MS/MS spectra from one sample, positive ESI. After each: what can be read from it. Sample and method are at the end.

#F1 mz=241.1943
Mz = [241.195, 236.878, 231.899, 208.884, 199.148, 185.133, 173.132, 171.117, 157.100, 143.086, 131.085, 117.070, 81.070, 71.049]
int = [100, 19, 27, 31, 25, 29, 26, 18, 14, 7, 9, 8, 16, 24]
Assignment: The ion is C18H25+. It comes off at 7.5 min.
Peaks: 81.070 = C6H9+ (loss of C12H16); 117.070 = C9H9+ (loss of C9H16); 131.085 = C10H11+ (loss of C8H14); 143.086 = C11H11+ (loss of C7H14); 157.100 = C12H13+ (loss of C6H12); 171.117 = C13H15+ (loss of C5H10); 173.132 = C13H17+ (loss of C5H8); 185.133 = C14H17+ (loss of C4H8); 199.148 = C15H19+ (loss of C3H6); 241.195 = precursor

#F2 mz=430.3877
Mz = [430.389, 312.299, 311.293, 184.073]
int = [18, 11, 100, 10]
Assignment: Tentatively bis(2-hydroxyethyl)-methyl-(2-octadecanoyloxyethyl)azanium, CCCCCCCCCCCCCCCCCC(=O)OCC[N+](C)(CCO)CCO or a related isomer (C25H52NO4, [M]+). It comes off at 7.4 min.
Candidates, with the chance of each: 0.60 bis(2-hydroxyethyl)-methyl-(2-octadecanoyloxyethyl)azanium, CCCCCCCCCCCCCCCCCC(=O)OCC[N+](C)(CCO)CCO as [M]+; 0.04 2-(2-prop-2-enoxyethoxy)ethyl octadecanoate, C=CCOCCOCCOC(=O)CCCCCCCCCCCCCCCCC as [M+NH4]+; 0.03 2-[2-[2-(methylamino)ethoxy]ethoxy]ethyl octadecanoate, CCCCCCCCCCCCCCCCCC(=O)OCCOCCOCCNC as [M+H]+; 0.33 something else
Peaks: 311.293 = C20H39O2+ (loss of C5H13NO2); 430.389 = precursor

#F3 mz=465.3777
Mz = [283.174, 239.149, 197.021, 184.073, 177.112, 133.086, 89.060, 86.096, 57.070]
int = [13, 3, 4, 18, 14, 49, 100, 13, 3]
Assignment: Low-mass fragments fit 133.086 C6H13O3+, 89.060 C4H9O2+, 86.096 C5H12N+. It comes off at 7.4 min.

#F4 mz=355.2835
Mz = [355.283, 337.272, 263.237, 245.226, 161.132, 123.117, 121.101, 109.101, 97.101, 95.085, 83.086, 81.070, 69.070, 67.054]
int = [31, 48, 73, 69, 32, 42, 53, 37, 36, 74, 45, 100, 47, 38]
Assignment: Likely formula C21H38O4 ([M+H]+, ion C21H39O4+). It comes off at 7.3 min.
Peaks: 67.054 = C5H7+; 69.070 = C5H9+; 81.070 = C6H9+; 83.086 = C6H11+; 95.085 = C7H11+; 97.101 = C7H13+; 109.101 = C8H13+; 121.101 = C9H13+; 123.117 = C9H15+; 161.132 = C12H17+ (loss of C9H22O4); 245.226 = C18H29+ (loss of C3H10O4); 263.237 = C18H31O+ (loss of C3H8O3); 337.272 = C21H37O3+ (loss of H2O); 355.283 = precursor

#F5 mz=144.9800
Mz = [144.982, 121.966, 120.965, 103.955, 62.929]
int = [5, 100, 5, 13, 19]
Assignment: Reads as inorganic or metal-containing ion. It comes off at 7.6 min.

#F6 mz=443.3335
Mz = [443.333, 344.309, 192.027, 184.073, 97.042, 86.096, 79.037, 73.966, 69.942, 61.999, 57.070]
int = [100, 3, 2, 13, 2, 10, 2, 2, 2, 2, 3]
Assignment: Low-mass fragments fit 86.096 C5H12N+, 57.070 C4H9+. It comes off at 7.4 min.

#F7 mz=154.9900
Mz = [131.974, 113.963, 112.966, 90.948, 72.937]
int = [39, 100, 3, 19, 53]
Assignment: Reads as inorganic or metal-containing ion. It comes off at 7.5 min.

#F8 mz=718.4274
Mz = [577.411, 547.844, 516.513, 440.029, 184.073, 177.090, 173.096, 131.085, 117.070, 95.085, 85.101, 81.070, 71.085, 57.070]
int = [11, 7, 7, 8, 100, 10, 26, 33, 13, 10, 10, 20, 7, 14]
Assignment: Ion formula probably C36H65NO11P+. Class: Glycerophospholipids. It comes off at 7.6 min.
Peaks: 57.070 = C4H9+; 71.085 = C5H11+; 81.070 = C6H9+; 85.101 = C6H13+; 95.085 = C7H11+; 117.070 = C9H9+; 131.085 = C10H11+; 173.096 = C12H13O+; 177.090 = C11H13O2+; 184.073 = C5H15NO4P+; 577.411 = C34H57O7+ (loss of C2H8NO4P)

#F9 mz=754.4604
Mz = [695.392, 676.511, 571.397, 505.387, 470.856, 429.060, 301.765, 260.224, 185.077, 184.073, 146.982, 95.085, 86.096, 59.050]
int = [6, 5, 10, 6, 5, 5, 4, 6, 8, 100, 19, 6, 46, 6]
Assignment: Ion formula probably C38H70NNaO10P+. It comes off at 7.5 min.
Peaks: 59.050 = C3H7O+; 86.096 = C5H12N+; 95.085 = C7H11+; 146.982 = C2H5NaO4P+

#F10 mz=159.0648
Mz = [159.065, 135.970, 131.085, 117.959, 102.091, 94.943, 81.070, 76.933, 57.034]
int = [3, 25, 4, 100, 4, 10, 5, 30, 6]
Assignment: Reads as inorganic or metal-containing ion. It comes off at 7.4 min.

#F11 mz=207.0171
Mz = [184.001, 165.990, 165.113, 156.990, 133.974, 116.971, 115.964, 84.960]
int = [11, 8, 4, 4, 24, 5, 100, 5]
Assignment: Reads as inorganic or metal-containing ion. This scan alone may not settle the call. It comes off at 7.7 min.

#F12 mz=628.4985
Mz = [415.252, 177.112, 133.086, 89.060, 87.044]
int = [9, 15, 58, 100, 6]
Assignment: Tentatively CCCCCCCCCCCCCCOCCOCCOCCOCCOCCOCCOCCOCCOCCO or a related isomer (C32H66O10, [M+NH4]+). Class: Organooxygen compounds. It comes off at 7.7 min.
Candidates for C32H66O10 [M+NH4]+, with the chance of each: 0.66 CCCCCCCCCCCCCCOCCOCCOCCOCCOCCOCCOCCOCCOCCO; 0.34 something else
Peaks: 87.044 = C4H7O2+; 89.060 = C4H9O2+; 133.086 = C6H13O3+; 177.112 = C8H17O4+; 415.252 = C18H39O10+

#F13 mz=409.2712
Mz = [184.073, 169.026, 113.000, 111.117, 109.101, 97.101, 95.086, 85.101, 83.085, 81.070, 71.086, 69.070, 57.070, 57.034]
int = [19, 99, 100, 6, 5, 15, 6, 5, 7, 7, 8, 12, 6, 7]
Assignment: Likely formula C20H41O6P ([M+H]+, ion C20H42O6P+). It comes off at 7.6 min.
Candidates for C20H41O6P [M+H]+, with the chance of each: 0.19 CCCCCCCCCCCCCCCC1OCC(COP(=O)(O)OC)O1 (in silico); 0.81 something else
Peaks: 57.034 = C3H5O+; 57.070 = C4H9+; 69.070 = C5H9+; 71.086 = C5H11+; 81.070 = C6H9+; 83.085 = C6H11+; 85.101 = C6H13+; 95.086 = C7H11+; 97.101 = C7H13+; 109.101 = C8H13+; 111.117 = C8H15+; 113.000 = CH6O4P+; 169.026 = C4H10O5P+

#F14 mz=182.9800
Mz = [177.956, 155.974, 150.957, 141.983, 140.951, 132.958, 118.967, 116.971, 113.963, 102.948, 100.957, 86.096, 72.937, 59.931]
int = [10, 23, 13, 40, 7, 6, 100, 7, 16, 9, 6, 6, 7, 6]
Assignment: Reads as inorganic or metal-containing ion. It comes off at 7.6 min.

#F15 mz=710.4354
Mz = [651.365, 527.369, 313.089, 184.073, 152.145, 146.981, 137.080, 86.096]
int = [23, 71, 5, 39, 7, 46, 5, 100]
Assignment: A weak lead: PC 28:3;O, C36H66NO9P, [M+Na]+. This scan alone may not settle the call. It comes off at 7.7 min.
Peaks: 86.096 = C5H12N+; 137.080 = C5H13O4+; 146.981 = C2H5NaO4P+; 651.365 = C33H57NaO9P+ (loss of C3H9N)

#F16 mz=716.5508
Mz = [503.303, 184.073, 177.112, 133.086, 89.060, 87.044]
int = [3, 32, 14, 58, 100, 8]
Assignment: Low-mass fragments fit 133.086 C6H13O3+, 89.060 C4H9O2+, 87.044 C4H7O2+. It comes off at 7.7 min.

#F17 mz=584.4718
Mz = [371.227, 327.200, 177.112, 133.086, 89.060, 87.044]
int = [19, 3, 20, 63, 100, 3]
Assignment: Tentatively CCCCCCCCCCCCCCOCCOCCOCCOCCOCCOCCOCCOCCO or a related isomer (C30H62O9, [M+NH4]+). Class: Organooxygen compounds. It comes off at 7.7 min.
Candidates for C30H62O9 [M+NH4]+, with the chance of each: 0.60 CCCCCCCCCCCCCCOCCOCCOCCOCCOCCOCCOCCOCCO; 0.40 something else
Peaks: 89.060 = C4H9O2+; 133.086 = C6H13O3+; 177.112 = C8H17O4+; 371.227 = C16H35O9+

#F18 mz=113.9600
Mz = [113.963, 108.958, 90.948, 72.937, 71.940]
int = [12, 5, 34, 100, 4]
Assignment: Reads as inorganic or metal-containing ion. It comes off at 7.6 min.

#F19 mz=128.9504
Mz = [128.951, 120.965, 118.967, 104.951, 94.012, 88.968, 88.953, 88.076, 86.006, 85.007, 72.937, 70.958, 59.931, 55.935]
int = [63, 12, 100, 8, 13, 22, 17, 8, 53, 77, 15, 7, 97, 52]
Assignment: Reads as inorganic or metal-containing ion. It comes off at 7.4 min.

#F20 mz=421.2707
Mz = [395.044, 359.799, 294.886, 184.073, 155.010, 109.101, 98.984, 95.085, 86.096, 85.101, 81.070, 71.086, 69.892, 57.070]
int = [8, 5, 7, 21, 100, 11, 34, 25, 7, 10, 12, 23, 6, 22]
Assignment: Ion formula probably C21H42O6P+. It comes off at 7.6 min.
Candidates for C21H41O6P [M+H]+, with the chance of each: 0.41 CPA(18:0/0:0), CCCCCCCCCCCCCCCCCC(=O)OCC1COP(=O)(O)O1; 0.59 something else
Peaks: 57.070 = C4H9+; 71.086 = C5H11+; 81.070 = C6H9+; 85.101 = C6H13+; 95.085 = C7H11+; 98.984 = H4O4P+; 109.101 = C8H13+; 155.010 = C3H8O5P+

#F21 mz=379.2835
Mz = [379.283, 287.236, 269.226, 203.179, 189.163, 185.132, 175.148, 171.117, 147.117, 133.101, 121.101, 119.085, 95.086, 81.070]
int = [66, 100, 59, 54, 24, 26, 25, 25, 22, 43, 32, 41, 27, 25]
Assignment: Likely formula C23H38O4 ([M+H]+, ion C23H39O4+). Class: Glycerolipids. It comes off at 7.4 min.
Peaks: 81.070 = C6H9+; 95.086 = C7H11+; 119.085 = C9H11+; 121.101 = C9H13+; 133.101 = C10H13+; 147.117 = C11H15+; 171.117 = C13H15+; 175.148 = C13H19+; 185.132 = C14H17+ (loss of C9H22O4); 189.163 = C14H21+ (loss of C9H18O4); 203.179 = C15H23+ (loss of C8H16O4); 269.226 = C20H29+ (loss of C3H10O4); 287.236 = C20H31O+ (loss of C3H8O3); 379.283 = precursor

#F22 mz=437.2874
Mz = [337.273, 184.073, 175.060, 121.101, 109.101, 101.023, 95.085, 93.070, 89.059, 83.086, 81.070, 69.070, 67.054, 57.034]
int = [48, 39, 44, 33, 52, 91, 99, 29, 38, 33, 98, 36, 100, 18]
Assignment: Low-mass fragments fit 121.101 C9H13+, 109.101 C8H13+, 101.023 C4H5O3+, 95.085 C7H11+, 93.070 C7H9+, 89.059 C4H9O2+, 83.086 C6H11+, 81.070 C6H9+, 69.070 C5H9+, 67.054 C5H7+, 57.034 C3H5O+. It comes off at 7.5 min.

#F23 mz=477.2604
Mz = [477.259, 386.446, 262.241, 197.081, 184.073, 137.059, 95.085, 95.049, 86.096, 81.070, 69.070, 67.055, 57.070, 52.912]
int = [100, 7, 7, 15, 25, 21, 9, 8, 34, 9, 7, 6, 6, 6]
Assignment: Low-mass fragments fit 95.085 C7H11+, 86.096 C5H12N+, 81.070 C6H9+, 69.070 C5H9+, 67.055 C5H7+, 57.070 C4H9+. It comes off at 7.7 min.

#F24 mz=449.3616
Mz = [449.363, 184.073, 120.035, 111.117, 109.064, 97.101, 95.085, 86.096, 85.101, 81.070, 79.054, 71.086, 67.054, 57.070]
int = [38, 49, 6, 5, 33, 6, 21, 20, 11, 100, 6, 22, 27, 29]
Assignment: Low-mass fragments fit 111.117 C8H15+, 109.064 C7H9O+, 97.101 C7H13+, 95.085 C7H11+, 86.096 C5H12N+, 85.101 C6H13+, 81.070 C6H9+, 79.054 C6H7+, 71.086 C5H11+, 67.054 C5H7+, 57.070 C4H9+. It comes off at 7.4 min.

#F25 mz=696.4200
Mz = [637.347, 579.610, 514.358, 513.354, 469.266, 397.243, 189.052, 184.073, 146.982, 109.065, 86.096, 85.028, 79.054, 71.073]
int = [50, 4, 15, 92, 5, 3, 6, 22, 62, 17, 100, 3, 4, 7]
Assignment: Ion formula probably C35H64NNaO9P+. It comes off at 7.6 min.
Peaks: 86.096 = C5H12N+; 109.065 = C7H9O+; 146.982 = C2H5NaO4P+; 637.347 = C32H55NaO9P+ (loss of C3H9N)

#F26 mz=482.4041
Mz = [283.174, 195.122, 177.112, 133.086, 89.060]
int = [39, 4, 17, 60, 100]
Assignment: Likely formula C25H52O7 ([M+NH4]+, ion C25H56NO7+). Class: Organooxygen compounds. It comes off at 7.4 min.
Candidates for C25H52O7 [M+NH4]+, with the chance of each: 0.27 CCCCCCCCCCCCCOCCOCCOCCOCCOCCOCCO; 0.08 CCCCCCCCCCCC(C)OCCOCCOCCOCCOCCOCCO (in silico); 0.65 something else
Peaks: 195.122 = C8H19O5+; 283.174 = C12H27O7+ (loss of C13H29N)

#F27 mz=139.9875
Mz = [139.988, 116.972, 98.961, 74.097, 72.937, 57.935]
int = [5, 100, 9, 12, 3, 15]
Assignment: Reads as inorganic or metal-containing ion. This scan alone may not settle the call. It comes off at 7.7 min.

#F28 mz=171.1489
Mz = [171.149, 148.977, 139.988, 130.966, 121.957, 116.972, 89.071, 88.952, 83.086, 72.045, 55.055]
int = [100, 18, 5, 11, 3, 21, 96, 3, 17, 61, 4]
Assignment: [M+H]+ of C9H18N2O; best candidate, uncertain: 3-Cyclohexyl-1,1-dimethylurea, CN(C)C(=O)NC1CCCCC1. It comes off at 7.6 min.
Candidates for C9H18N2O [M+H]+, with the chance of each: 0.58 3-Cyclohexyl-1,1-dimethylurea, CN(C)C(=O)NC1CCCCC1; 0.42 something else
Peaks: 55.055 = C4H7+ (loss of C5H12N2O); 72.045 = C3H6NO+ (loss of C6H13N); 83.086 = C6H11+ (loss of C3H8N2O); 89.071 = C3H9N2O+ (loss of C6H10); 171.149 = precursor

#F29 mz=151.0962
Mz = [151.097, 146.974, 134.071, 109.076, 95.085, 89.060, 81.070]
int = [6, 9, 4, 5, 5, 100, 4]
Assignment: Likely Triethylene glycol, OCCOCCOCCO (C6H14O4, [M+H]+). It comes off at 7.5 min.
Candidates for C6H14O4 [M+H]+, with the chance of each: 0.80 Triethylene glycol, OCCOCCOCCO; 0.20 something else
Peaks: 89.060 = C4H9O2+ (*CCOCCO); 151.097 = precursor

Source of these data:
Species: Mus musculus
Mass spectrometer: Q Exactive
Preparation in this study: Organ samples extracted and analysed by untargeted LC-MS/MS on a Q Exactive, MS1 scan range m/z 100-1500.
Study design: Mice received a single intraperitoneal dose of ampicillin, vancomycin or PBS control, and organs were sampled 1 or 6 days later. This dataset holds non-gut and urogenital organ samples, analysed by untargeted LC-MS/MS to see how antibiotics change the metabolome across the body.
Sample: sex: female
Dataset: ABX 3D Mouse Plates 22-28
Tags: 3DMouse
Repository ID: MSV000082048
